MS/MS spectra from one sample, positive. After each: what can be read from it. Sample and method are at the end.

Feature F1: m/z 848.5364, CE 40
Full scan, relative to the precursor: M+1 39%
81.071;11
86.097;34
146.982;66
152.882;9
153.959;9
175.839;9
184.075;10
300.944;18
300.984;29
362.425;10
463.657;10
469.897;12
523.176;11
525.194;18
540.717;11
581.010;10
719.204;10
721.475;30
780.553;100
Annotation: By mass alone: 86.097 C5H12N+, 81.071 C6H9+. RT 8.7 min.

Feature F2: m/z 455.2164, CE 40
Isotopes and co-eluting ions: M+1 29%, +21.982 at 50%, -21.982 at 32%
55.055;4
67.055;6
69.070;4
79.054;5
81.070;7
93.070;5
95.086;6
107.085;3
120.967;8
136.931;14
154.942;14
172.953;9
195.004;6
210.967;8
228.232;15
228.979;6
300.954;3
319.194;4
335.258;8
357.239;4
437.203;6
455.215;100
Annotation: Neutral losses: H3PO4 to 357.239. By mass alone: 107.085 C8H11+, 95.086 C7H11+, 93.070 C7H9+, 81.070 C6H9+, 79.054 C6H7+, 69.070 C5H9+, 67.055 C5H7+, 55.055 C4H7+. RT 8.8 min.

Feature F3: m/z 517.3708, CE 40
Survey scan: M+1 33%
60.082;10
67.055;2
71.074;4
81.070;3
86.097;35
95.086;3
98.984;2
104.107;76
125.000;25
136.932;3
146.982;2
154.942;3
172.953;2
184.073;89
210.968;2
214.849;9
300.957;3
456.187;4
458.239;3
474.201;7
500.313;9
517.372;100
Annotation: By mass alone: 104.107 C5H14NO+, 86.097 C5H12N+, 60.082 C3H10N+. Often a marker: 104.107 (choline); isomers are possible. RT 8.8 min.

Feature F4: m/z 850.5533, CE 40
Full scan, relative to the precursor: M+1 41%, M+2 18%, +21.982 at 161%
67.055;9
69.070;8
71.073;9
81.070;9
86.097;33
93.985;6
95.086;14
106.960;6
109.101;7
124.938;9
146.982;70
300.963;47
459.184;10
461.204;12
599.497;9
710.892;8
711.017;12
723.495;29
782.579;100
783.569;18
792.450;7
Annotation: By mass alone: 109.101 C8H13+, 95.086 C7H11+, 86.097 C5H12N+, 81.070 C6H9+, 69.070 C5H9+, 67.055 C5H7+. Often a marker: 86.097 (leucine or isoleucine immonium); isomers are possible. RT 8.8 min.

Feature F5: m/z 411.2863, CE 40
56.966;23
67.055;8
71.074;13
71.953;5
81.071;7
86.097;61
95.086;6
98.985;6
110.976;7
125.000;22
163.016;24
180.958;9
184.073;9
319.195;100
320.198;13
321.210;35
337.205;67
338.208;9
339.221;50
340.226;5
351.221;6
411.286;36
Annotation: By mass alone: 95.086 C7H11+, 86.097 C5H12N+, 81.071 C6H9+, 67.055 C5H7+. The spectrum may be mixed. RT 8.8 min.

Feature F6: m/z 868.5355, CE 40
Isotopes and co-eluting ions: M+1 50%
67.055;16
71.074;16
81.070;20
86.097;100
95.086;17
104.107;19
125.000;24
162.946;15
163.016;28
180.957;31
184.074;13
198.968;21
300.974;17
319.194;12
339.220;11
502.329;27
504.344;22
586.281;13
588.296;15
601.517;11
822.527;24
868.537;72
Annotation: By mass alone: 104.107 C5H14NO+, 95.086 C7H11+, 86.097 C5H12N+, 81.070 C6H9+, 67.055 C5H7+. Often a marker: 104.107 (choline); isomers are possible. RT 8.8 min.

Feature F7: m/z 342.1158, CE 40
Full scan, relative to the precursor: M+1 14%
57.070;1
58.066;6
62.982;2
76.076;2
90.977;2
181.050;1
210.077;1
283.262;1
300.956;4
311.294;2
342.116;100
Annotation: By mass alone: 76.076 C3H10NO+, 58.066 C3H8N+, 57.070 C4H9+. RT 8.8 min.

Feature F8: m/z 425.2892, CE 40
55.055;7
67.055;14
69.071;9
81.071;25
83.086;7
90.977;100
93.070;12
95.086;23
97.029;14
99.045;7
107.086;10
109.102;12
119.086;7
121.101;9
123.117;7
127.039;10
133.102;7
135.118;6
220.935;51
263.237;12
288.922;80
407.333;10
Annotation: Tentative composition C24H41O6+. The call may need more than this one scan. The spectrum may be mixed. RT 8.8 min.

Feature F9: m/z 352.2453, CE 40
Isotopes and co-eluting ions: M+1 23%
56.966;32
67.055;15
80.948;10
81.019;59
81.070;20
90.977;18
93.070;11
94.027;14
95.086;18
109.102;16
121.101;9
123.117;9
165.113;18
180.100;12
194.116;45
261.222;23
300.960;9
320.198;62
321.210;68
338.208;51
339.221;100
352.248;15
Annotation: By mass alone: 123.117 C9H15+, 121.101 C9H13+, 109.102 C8H13+, 95.086 C7H11+, 93.070 C7H9+, 81.070 C6H9+, 67.055 C5H7+. RT 8.8 min.

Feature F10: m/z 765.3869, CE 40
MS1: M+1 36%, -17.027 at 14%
67.055;9 (C5H7+)
81.070;6 (C6H9+)
95.086;8 (C7H11+)
120.966;7
160.150;6
184.073;10 (C9H12O4+•)
195.004;15
203.053;14 (C6H12NaO6+)
207.969;8
215.138;6
300.920;7
300.941;6
300.982;21
365.104;27 (C21H17O6+)
423.269;7
441.280;8
457.233;40
458.235;33
459.247;36
460.249;31
603.336;72 (C28H52NaO12+)
765.386;100 (precursor)
Annotation: Tentative composition C34H62NaO17+. RT 8.7 min.

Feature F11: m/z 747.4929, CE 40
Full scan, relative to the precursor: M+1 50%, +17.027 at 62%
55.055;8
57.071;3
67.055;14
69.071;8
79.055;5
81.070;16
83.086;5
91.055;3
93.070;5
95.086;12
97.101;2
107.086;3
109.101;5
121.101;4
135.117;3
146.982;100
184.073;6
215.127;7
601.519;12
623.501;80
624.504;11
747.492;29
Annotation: By mass alone: 95.086 C7H11+, 93.070 C7H9+, 83.086 C6H11+, 81.070 C6H9+, 69.071 C5H9+, 67.055 C5H7+, 55.055 C4H7+. Ranked ion formulas (unconfirmed): C41H73NaO8P+, score 0.48. RT 8.8 min.

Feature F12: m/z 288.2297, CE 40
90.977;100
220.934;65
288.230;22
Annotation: The ion is C17H31NNaO+. This ion alone may not settle the call. Some main peaks are unassigned, so the spectrum may be mixed. The spectrum may be mixed. RT 8.8 min.

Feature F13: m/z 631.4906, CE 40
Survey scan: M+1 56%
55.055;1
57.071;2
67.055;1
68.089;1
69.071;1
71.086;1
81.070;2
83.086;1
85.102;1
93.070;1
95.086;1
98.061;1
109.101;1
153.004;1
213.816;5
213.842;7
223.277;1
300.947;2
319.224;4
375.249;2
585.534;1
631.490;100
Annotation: Tentative composition C37H68NaO6+. RT 8.8 min.

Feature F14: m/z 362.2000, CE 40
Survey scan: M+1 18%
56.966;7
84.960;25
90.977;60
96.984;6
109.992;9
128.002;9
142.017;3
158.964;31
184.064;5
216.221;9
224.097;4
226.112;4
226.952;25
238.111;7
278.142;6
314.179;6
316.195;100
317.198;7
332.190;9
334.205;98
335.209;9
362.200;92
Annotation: Probably not a sample metabolite as such: calcium adduct ion, CaC16H35N2O2Cl+. RT 8.8 min.

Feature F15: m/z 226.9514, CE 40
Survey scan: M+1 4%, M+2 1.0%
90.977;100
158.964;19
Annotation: Probably not a sample metabolite as such: salt cluster ion, C3HO4F3Na3+. RT 8.8 min.

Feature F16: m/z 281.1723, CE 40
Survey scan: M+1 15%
55.055;4 (C4H7+)
57.071;3 (C4H9+)
67.055;4 (C5H7+)
69.070;7 (C5H9+)
81.070;8 (C6H9+)
82.945;14
83.086;6 (C6H11+)
88.040;3
95.086;9 (C7H11+)
97.101;5 (C7H13+)
104.107;2
109.101;6 (C8H13+)
133.101;3 (C10H13+)
136.930;2
163.041;2
207.028;2
245.225;2
246.228;2
250.213;11
263.237;3
266.999;3
281.172;100 (precursor)
Annotation: Likely formula C14H26O4 ([M+Na]+, ion C14H26NaO4+). RT 8.8 min.

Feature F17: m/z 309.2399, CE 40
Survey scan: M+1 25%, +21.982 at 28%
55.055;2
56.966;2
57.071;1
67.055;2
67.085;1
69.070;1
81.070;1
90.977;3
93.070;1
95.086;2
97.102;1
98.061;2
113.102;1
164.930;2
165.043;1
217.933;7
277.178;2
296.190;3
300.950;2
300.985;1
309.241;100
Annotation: By mass alone: 98.061 C5H8NO+, 97.102 C7H13+, 95.086 C7H11+, 93.070 C7H9+, 81.070 C6H9+, 69.070 C5H9+, 67.055 C5H7+, 57.071 C4H9+, 55.055 C4H7+. RT 8.8 min.

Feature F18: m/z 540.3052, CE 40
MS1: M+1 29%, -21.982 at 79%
60.081;4 (C3H10N+)
67.055;4
71.074;3
81.070;3
86.097;19 (C5H12N+)
93.070;2
95.086;3
104.107;100 (C5H14NO+)
146.982;16 (C2H5NaO4P+)
300.950;4
335.257;3
481.232;50 (C23H39NaO7P+)
Annotation: Likely formula C26H48NO7P ([M+Na]+, ion C26H48NNaO7P+). Likely class: Glycerophospholipids. RT 8.8 min.

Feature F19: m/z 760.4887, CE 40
60.082;4
86.097;20 (C5H12N+)
120.966;3
125.000;17
164.008;4 (C2H8NNaO4P+)
184.073;100
455.217;3
457.233;5 (C21H39NaO7P+)
Annotation: Tentative composition C41H72NNaO8P+. The spectrum may be mixed. RT 8.7 min.

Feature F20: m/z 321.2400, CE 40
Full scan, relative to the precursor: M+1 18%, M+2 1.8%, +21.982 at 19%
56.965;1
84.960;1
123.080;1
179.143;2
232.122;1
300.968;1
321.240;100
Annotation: Tentative composition C18H34NaO3+. Possibly formed in the source. RT 8.8 min.

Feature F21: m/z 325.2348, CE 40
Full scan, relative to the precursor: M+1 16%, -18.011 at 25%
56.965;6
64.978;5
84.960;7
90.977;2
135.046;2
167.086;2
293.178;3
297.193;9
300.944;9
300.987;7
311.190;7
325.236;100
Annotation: The ion is C17H34NaO4+. This ion alone may not settle the call. RT 8.7 min.

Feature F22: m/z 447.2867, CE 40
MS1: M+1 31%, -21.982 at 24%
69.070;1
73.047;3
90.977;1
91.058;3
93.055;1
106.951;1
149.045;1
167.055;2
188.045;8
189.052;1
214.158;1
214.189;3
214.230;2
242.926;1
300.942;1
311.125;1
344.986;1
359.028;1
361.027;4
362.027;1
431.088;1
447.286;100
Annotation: By mass alone: 93.055 C3H9O3+, 69.070 C5H9+. RT 8.8 min.

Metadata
Source: Triticum aestivum
Mass spectrometer: Thermo Q Exactive HF-X Orbitrap
Method: positive polarity, C18
Strain: Zhengmai 7698
Extract: 80% methanol
Material: grain
Run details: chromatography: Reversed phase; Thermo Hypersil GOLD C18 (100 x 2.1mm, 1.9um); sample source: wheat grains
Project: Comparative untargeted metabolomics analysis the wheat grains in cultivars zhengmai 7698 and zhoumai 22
